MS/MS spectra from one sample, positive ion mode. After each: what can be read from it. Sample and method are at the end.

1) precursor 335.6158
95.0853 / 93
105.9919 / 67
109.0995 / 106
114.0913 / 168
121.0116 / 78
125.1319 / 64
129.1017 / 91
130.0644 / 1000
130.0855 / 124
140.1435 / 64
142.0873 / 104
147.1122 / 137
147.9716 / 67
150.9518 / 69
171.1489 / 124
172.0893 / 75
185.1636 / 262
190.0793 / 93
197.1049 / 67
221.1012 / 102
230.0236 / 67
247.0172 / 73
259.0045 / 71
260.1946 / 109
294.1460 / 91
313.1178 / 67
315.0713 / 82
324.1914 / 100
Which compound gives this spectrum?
Low-mass fragments fit 125.1319 C9H17+. tR 518 s.

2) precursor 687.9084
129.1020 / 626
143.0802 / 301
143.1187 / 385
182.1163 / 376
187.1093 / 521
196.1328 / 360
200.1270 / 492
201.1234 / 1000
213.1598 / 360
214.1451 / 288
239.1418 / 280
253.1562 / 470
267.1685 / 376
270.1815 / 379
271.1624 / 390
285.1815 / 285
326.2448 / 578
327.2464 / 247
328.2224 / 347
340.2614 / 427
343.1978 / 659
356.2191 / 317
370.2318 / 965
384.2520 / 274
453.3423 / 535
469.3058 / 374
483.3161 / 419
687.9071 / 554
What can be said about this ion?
Low-mass fragments fit 143.1187 C7H15N2O+. tR 522 s.

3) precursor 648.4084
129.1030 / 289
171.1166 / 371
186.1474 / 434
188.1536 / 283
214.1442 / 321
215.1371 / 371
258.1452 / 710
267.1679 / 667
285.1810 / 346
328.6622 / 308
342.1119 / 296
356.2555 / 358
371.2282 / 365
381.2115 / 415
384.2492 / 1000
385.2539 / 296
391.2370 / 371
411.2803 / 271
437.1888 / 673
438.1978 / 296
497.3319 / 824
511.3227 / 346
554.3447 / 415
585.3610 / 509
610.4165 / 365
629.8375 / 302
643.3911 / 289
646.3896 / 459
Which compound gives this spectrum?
Unknown. tR 550 s.

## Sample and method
Organism or sample type: Photorhabdus or Xenorhabdus
Acquired on: impact
Study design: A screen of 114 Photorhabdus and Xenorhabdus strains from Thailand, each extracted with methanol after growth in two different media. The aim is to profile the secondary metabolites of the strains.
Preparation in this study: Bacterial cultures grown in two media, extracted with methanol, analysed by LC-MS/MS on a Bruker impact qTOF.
Material: bacterial culture extract
Method: Bruker impact qTOF LC-MS/MS
Extract: methanol
Dataset: PhotoXeno Thai screen
